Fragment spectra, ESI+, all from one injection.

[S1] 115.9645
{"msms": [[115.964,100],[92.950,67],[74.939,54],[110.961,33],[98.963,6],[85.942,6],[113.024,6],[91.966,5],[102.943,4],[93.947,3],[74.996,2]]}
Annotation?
Likely inorganic or metal-containing ion. Confidence 0.80. Elutes at 10.2 min.

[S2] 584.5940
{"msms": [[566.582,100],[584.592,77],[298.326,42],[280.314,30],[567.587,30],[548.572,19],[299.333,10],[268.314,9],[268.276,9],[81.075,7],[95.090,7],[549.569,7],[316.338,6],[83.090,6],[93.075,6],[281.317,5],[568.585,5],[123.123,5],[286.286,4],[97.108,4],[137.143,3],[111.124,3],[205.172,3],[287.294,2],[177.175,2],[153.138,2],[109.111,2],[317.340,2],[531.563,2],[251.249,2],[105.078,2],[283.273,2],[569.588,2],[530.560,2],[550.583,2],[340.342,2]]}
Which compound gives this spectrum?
Precursor loses H2O to 566.582, 2 H2O to 548.572. Formula candidates: C37H78NO3+ (score 0.65, explains 61%). The first would be C37H77NO3 as [M+H]+. Assuming C37H78NO3+: peaks explained: 566.582 C37H76NO2+, 548.572 C37H74NO+, 299.333 C20H43O+. Elutes at 8.9 min.

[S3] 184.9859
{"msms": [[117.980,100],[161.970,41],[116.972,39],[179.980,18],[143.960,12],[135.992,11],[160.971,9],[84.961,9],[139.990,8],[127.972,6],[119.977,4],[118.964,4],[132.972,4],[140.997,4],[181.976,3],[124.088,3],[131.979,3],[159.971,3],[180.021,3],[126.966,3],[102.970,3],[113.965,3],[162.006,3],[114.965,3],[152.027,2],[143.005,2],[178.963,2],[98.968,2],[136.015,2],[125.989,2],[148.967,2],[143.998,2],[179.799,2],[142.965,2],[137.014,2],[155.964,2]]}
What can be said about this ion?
Likely inorganic or metal-containing ion. Confidence 0.80. Elutes at 10.3 min.

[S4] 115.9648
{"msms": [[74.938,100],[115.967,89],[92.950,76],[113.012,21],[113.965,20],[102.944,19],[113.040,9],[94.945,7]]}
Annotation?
Likely inorganic or metal-containing ion. Confidence 0.80. Elutes at 10.3 min.

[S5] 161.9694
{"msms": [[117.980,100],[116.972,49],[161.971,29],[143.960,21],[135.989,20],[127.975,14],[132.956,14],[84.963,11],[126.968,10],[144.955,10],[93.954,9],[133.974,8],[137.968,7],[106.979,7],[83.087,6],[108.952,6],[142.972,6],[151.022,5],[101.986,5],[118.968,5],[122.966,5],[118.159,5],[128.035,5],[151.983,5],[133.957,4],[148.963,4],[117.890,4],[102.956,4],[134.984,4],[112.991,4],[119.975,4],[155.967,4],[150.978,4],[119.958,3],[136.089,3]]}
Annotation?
Likely inorganic or metal-containing ion. Confidence 0.80. Elutes at 10.3 min.

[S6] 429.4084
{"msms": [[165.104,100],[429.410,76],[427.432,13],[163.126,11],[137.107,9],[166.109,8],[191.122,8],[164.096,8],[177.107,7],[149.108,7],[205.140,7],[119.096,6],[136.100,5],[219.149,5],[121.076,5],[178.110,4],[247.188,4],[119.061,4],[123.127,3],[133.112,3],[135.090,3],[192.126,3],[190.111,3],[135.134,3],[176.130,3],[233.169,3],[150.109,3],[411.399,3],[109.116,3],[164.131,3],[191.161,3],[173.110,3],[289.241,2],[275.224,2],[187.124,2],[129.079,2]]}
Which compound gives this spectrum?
Formula candidates: C25H53N2O3+ (score 0.37, explains 59%). Elutes at 9.1 min.

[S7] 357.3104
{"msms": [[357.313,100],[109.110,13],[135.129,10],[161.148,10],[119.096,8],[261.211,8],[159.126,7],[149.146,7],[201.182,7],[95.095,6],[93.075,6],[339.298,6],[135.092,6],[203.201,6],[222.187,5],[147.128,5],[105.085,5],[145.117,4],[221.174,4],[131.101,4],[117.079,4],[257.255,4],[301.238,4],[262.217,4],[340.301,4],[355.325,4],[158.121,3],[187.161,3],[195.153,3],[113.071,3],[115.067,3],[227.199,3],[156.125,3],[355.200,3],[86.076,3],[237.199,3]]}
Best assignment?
Precursor loses H2O to 339.298. Elutes at 9.1 min.

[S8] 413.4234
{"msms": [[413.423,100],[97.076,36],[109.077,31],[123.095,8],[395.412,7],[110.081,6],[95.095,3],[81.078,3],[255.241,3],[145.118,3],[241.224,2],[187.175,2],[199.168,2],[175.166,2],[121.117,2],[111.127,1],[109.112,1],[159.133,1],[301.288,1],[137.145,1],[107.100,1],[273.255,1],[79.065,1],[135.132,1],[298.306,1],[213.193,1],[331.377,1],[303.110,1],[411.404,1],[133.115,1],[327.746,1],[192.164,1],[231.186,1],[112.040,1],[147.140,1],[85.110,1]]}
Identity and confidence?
Precursor loses H2O to 395.412. Fragments with one fitting formula: 109.077 C6H9N2+. Elutes at 9.2 min.

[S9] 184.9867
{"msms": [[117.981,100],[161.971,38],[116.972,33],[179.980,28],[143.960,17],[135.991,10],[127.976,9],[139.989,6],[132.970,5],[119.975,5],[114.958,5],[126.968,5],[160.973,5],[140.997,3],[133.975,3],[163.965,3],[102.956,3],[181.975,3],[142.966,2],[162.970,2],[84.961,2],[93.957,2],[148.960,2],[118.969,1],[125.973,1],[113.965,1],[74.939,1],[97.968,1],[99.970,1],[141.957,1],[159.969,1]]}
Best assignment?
Likely inorganic or metal-containing ion. Confidence 0.80. Elutes at 10.3 min.

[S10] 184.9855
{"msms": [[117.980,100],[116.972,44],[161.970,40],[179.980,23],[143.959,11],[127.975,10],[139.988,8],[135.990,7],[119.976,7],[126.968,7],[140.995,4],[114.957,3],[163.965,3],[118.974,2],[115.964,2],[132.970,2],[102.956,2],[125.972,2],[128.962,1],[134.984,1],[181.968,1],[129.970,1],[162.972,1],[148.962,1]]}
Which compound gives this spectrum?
Likely inorganic or metal-containing ion. Confidence 0.80. Elutes at 10.3 min.

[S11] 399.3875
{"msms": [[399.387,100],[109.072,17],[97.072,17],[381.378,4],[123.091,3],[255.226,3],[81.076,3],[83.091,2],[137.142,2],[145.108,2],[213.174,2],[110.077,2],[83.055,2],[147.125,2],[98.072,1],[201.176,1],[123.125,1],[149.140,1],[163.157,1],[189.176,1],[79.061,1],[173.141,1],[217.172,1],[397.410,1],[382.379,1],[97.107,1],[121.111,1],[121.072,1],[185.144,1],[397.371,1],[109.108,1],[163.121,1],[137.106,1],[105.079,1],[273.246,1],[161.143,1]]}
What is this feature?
Precursor loses H2O to 381.378. Fragments with one fitting formula: 163.157 C6H19N4O+, 149.140 C5H17N4O+, 147.125 C5H15N4O+. Elutes at 9.0 min.

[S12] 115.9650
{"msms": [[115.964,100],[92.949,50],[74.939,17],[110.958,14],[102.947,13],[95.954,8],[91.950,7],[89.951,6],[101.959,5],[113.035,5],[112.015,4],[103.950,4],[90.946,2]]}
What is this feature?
Likely inorganic or metal-containing ion. Confidence 0.80. Elutes at 10.3 min.

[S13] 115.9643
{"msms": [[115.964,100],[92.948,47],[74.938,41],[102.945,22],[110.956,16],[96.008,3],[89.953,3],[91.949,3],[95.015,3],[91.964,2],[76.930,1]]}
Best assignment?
Likely inorganic or metal-containing ion. Confidence 0.80. Elutes at 10.3 min.

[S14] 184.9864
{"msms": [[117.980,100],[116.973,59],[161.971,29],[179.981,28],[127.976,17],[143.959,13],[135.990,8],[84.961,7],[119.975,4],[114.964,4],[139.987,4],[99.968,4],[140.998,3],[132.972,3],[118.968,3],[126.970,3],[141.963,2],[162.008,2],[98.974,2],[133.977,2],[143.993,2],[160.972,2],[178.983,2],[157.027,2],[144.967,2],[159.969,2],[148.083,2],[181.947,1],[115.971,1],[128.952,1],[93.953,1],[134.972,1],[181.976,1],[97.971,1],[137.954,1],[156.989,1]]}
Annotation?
Likely inorganic or metal-containing ion. Confidence 0.80. Elutes at 10.3 min.

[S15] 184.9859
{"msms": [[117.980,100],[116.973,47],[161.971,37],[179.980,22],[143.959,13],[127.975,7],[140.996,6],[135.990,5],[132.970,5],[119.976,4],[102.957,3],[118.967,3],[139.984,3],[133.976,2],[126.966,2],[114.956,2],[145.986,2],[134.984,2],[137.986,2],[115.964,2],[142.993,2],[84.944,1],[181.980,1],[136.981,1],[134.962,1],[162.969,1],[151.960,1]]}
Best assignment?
Likely inorganic or metal-containing ion. Confidence 0.80. Elutes at 10.2 min.

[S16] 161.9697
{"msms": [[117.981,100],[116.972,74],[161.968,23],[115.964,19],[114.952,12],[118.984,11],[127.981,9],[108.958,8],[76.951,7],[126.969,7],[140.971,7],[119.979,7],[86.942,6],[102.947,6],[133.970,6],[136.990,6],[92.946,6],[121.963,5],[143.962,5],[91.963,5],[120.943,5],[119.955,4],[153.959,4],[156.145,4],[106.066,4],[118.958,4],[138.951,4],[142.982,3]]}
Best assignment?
Likely inorganic or metal-containing ion. Confidence 0.80. Elutes at 10.3 min.

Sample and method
Organism: Homo sapiens
Mass spectrometer: maXis
Extract: 90% ethanol
Material: feces (swab extract)
Method: RP C18 LC-MS/MS positive, maXis qTOF
Dataset: AMG 500 antibiotics 09222016
Tags: Fecal, American Gut, antibiotic
